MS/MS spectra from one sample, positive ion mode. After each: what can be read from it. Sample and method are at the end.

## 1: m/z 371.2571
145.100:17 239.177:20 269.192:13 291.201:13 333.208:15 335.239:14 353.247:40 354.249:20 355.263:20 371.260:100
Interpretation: Ion formula C24H35O3+; adduct and structure open. Likely class: Steroids and steroid derivatives. This scan alone may not settle the call. (p = 0.96). Retention time: 4.2 min.
Peaks: 371.260 precursor; 353.247 C24H33O2+ (H2O lost); 335.239 C24H31O+ (2 H2O lost); 269.192 C19H25O+ (C5H10O2 lost); 239.177 C18H23+ (C6H12O3 lost); 145.100 C11H13+

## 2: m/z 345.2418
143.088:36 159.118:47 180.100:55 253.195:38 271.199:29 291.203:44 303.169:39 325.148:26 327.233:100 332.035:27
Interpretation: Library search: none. Formula: undetermined. Mass differences fit H2O to 327.233. Retention time: 4.4 min.

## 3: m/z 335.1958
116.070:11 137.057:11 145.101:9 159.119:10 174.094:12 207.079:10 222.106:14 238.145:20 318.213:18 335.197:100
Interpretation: Best ion formula, uncertain: C16H28N2NaO4+. This scan alone may not settle the call. Retention time: 4.1 min.

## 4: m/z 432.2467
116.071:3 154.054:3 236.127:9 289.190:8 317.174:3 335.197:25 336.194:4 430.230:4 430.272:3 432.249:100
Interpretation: Best ion formula, uncertain: C21H35N3NaO5+. This scan alone may not settle the call. (p = 0.69). Retention time: 4.3 min.
Peaks: 432.249 precursor; 116.071 C5H10NO2+

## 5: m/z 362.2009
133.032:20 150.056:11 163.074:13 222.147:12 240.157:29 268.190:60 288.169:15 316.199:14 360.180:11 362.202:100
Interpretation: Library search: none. Formula: undetermined. Retention time: 4.1 min.

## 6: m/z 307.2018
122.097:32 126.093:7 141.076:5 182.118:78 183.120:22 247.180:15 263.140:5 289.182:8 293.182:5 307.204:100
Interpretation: Likely formula C17H26N2O3 ([M+H]+, ion C17H27N2O3+). This scan alone may not settle the call. (p = 0.73). Retention time: 4.4 min.
Peaks: 307.204 precursor; 263.140 C14H19N2O3+ (C3H8 lost); 247.180 C15H23N2O+ (C2H4O2 lost); 182.118 C10H16NO2+ (C7H11NO lost); 126.093 C7H12NO+ (C10H15NO2 lost); 122.097 C8H12N+ (C9H15NO3 lost)

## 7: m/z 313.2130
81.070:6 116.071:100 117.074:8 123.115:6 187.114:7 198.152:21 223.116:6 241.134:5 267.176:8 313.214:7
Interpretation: Best ion formula, uncertain: C16H29N2O4+. (p = 0.59). Retention time: 4.1 min.
Peaks: 313.214 precursor; 116.071 C5H10NO2+ (C11H19NO2 lost); 81.070 C6H9+

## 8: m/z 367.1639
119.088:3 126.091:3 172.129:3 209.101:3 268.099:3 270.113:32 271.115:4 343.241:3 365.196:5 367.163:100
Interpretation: Likely formula C19H24N2O4 ([M+Na]+, ion C19H24N2NaO4+). This scan alone may not settle the call. (p = 0.75). Retention time: 3.8 min.
Peaks: 367.163 precursor; 270.113 C16H16NO3+ (C3H8NNaO lost); 268.099 C16H14NO3+ (C3H10NNaO lost); 126.091 C7H12NO+

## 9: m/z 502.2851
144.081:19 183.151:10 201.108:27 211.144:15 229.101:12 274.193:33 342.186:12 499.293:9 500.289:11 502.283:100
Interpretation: Best ion formula, uncertain: C26H40N5O3S+. This scan alone may not settle the call. (p = 0.73). Retention time: 4.3 min.
Peaks: 502.283 precursor; 211.144 C11H19N2O2+; 201.108 C9H17N2OS+; 183.151 C10H19N2O+; 144.081 C10H10N+

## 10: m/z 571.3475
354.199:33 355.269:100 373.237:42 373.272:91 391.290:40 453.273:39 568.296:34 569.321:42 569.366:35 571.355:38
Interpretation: Ion formula C30H51O10+; adduct and structure open. This scan alone may not settle the call. Retention time: 4.5 min.

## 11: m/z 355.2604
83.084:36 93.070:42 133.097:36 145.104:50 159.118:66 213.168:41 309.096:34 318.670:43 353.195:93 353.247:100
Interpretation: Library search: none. Formula: undetermined. Small ions: 93.070 C7H9+, 83.084 C6H11+. Retention time: 4.4 min.

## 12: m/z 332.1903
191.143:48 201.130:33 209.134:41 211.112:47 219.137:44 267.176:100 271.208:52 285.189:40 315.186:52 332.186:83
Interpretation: Best ion formula, uncertain: C16H30NO4S+. This scan alone may not settle the call. Retention time: 4.0 min.

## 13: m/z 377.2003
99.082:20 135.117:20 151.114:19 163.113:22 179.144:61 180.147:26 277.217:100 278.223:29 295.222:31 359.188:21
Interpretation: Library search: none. Formula: undetermined. Mass differences fit H2O to 359.188. Small ions: 151.114 C10H15O+, 135.117 C10H15+, 99.082 C6H11O+. Retention time: 4.1 min.

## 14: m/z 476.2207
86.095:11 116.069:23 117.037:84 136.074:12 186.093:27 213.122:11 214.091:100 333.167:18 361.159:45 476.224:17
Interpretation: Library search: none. Formula: undetermined. Small ions: 86.095 C5H12N+. Retention time: 4.4 min.

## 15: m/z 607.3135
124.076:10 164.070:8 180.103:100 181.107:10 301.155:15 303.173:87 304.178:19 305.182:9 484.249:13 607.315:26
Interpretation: Likely formula C33H42N4O7 ([M+H]+, ion C33H43N4O7+). Likely class: Tetrapyrroles and derivatives. (p = 0.85). Retention time: 4.5 min.
Peaks: 301.155 C17H21N2O3+; 180.103 C10H14NO2+; 124.076 C7H10NO+

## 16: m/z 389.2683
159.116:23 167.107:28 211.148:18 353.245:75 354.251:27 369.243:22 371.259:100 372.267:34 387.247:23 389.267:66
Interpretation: Best ion formula, uncertain: C24H37O4+. (p = 0.86). Retention time: 4.3 min.
Structure candidates for C24H36O4 [M+H]+, most likely first: 3,12-Diketocholanic acid, CC(CCC(=O)O)C1CCC2C3CCC4CC(=O)CCC4(C)C3CC(=O)C12C: 10%; none of these: 90%
Peaks: 389.267 precursor; 371.259 C24H35O3+ (H2O lost); 353.245 C24H33O2+ (2 H2O lost); 211.148 C16H19+ (C8H18O4 lost); 167.107 C10H15O2+; 159.116 C12H15+

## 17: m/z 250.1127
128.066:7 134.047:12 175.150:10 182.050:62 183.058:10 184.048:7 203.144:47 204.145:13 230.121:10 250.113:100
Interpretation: Tentatively N-(3-methylbut-2-enyl)-2-methylsulfanyl-7H-purin-6-amine, CSc1nc(NCC=C(C)C)c2[nH]cnc2n1 (C11H15N5S, [M+H]+). (p = 0.54). Retention time: 4.5 min.
Structure candidates for C11H15N5S [M+H]+, most likely first: N-(3-methylbut-2-enyl)-2-methylsulfanyl-7H-purin-6-amine, CSc1nc(NCC=C(C)C)c2[nH]cnc2n1: 54%; none of these: 46%
Peaks: 250.113 precursor; 182.050 C6H8N5S+ (C5H8 lost); 134.047 C5H4N5+ (C6H12S lost)

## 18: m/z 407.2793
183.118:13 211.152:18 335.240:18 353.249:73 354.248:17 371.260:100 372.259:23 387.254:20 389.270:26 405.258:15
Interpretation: [M+H]+ of C24H38O5; a weak lead is 3-Dehydrocholic acid, CC(CCC(=O)O)C1CCC2C3C(O)CC4CC(=O)CCC4(C)C3CC(O)C12C or something close to it. (p = 0.51). Retention time: 4.2 min.
Structure candidates for C24H38O5 [M+H]+, most likely first: 3-Dehydrocholic acid, CC(CCC(=O)O)C1CCC2C3C(O)CC4CC(=O)CCC4(C)C3CC(O)C12C: 24%; none of these: 76%
Peaks: 389.270 C24H37O4+ (H2O lost); 371.260 C24H35O3+ (2 H2O lost); 353.249 C24H33O2+ (3 H2O lost); 335.240 C24H31O+ (H8O4 lost); 183.118 C14H15+

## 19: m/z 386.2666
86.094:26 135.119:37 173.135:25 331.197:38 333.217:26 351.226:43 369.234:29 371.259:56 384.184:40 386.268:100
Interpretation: Best ion formula, uncertain: C24H36NO3+. This scan alone may not settle the call. Retention time: 4.1 min.

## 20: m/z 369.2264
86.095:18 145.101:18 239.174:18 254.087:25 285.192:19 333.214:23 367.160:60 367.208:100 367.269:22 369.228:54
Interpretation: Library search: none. Formula: undetermined. Small ions: 86.095 C5H12N+. Often a marker: 86.095 (leucine or isoleucine immonium); isomers are possible. Retention time: 4.0 min.

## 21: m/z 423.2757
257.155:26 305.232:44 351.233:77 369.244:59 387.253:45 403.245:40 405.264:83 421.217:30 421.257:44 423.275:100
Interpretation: Ion formula C24H39O6+; adduct and structure open. Retention time: 4.0 min.

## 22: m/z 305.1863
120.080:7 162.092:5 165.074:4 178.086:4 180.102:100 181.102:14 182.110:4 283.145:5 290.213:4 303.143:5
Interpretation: Likely formula C17H24N2O3 ([M+H]+, ion C17H25N2O3+). (p = 0.76). Retention time: 4.2 min.
Structure candidates for C17H24N2O3 [M+H]+, most likely first: methyl (2S)-2-(cyclohexylcarbamoylamino)-3-phenylpropanoate, COC(=O)C(Cc1ccccc1)NC(=O)NC1CCCCC1: 62%; none of these: 38%
Peaks: 181.102 C14H13+ (C3H12N2O3 lost); 180.102 C10H14NO2+ (C7H11NO lost); 162.092 C10H12NO+ (C7H13NO2 lost); 120.080 C8H10N+ (C9H15NO3 lost)

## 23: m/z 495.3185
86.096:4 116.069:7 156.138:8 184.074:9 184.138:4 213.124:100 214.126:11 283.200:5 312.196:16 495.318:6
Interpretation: Best ion formula, uncertain: C25H43N4O6+. (p = 0.67). Retention time: 4.0 min.
Peaks: 495.318 precursor; 213.124 C10H17N2O3+; 156.138 C9H18NO+

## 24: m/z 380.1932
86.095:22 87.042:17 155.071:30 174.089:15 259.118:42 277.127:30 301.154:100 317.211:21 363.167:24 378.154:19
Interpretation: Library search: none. Formula: undetermined. Mass differences fit NH3 to 363.167. Small ions: 86.095 C5H12N+. Often a marker: 86.095 (leucine or isoleucine immonium); isomers are possible. Retention time: 3.9 min.

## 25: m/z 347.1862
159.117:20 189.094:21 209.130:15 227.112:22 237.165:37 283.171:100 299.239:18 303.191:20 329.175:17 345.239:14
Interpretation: Likely formula C20H26O5 ([M+H]+, ion C20H27O5+). Retention time: 4.3 min.

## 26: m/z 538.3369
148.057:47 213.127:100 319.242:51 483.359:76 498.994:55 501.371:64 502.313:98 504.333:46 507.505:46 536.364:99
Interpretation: Best ion formula, uncertain: C29H48NO8+. This scan alone may not settle the call. Retention time: 4.3 min.

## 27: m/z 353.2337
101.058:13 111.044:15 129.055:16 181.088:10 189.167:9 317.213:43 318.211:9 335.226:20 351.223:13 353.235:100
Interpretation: Likely formula C20H32O5 ([M+H]+, ion C20H33O5+). (p = 0.74). Retention time: 4.1 min.
Structure candidates, most likely first: PGI2, CCCCCC(O)C=CC1C(O)CC2OC(=CCCCC(=O)O)CC21 as [M+H]+: 17%; 6-keto-PGF1a, CCCCCC(O)C=CC1C(O)CC(O)C1CC(=O)CCCCC(=O)O as [M+H-H2O]+: 10%; none of these: 73%
Peaks: 353.235 precursor; 317.213 C20H29O3+ (2 H2O lost); 181.088 C10H13O3+ (C10H20O2 lost); 129.055 C6H9O3+; 111.044 C6H7O2+

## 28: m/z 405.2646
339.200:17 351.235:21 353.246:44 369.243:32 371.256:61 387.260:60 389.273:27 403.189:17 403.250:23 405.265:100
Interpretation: Best ion formula, uncertain: C24H37O5+. Retention time: 4.4 min.

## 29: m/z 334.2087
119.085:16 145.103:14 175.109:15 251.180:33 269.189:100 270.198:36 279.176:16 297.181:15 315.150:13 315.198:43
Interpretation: Best ion formula, uncertain: C20H29O4+. What was isolated is the M+1 isotope of that ion. (p = 0.85). Retention time: 4.2 min.

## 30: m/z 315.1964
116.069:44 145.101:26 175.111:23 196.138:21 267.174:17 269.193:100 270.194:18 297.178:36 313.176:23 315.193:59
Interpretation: Ion formula C20H27O3+; adduct and structure open. Some main peaks are unassigned, so the spectrum may be mixed. Retention time: 4.2 min.

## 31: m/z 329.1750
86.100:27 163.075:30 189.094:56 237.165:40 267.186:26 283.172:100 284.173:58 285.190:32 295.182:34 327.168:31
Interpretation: Best ion formula, uncertain: C20H25O4+. Some main peaks are unassigned, so the spectrum may be mixed. Retention time: 4.3 min.

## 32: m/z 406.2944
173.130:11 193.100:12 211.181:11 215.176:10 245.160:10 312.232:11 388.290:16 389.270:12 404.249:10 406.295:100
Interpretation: Ion formula C24H40NO4+; adduct and structure open. This scan alone may not settle the call. Retention time: 3.9 min.

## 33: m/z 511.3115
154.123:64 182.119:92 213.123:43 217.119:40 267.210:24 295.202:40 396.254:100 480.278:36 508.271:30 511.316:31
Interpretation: Likely formula C25H42N4O7 ([M+H]+, ion C25H43N4O7+). This scan alone may not settle the call. (p = 0.83). Retention time: 4.0 min.
Peaks: 511.316 precursor; 295.202 C16H27N2O3+; 267.210 C20H27+; 217.119 C9H17N2O4+; 213.123 C10H17N2O3+; 182.119 C10H16NO2+; 154.123 C9H16NO+

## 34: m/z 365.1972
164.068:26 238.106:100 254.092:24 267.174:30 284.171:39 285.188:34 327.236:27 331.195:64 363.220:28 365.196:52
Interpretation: Best ion formula, uncertain: C20H29O6+. This scan alone may not settle the call. Some main peaks are unassigned, so the spectrum may be mixed. Retention time: 4.0 min.

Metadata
Organism: Mus musculus
Instrument: maXis
Strain: C57Bl/6
Extract: ethanol-water (9:1)
Treatment: high-fat diet
Material: feces
Time: 11 months
Genotype: Cd8a knockout
Antibiotics: none
Health: NASH, HCC, CD8KO
Method: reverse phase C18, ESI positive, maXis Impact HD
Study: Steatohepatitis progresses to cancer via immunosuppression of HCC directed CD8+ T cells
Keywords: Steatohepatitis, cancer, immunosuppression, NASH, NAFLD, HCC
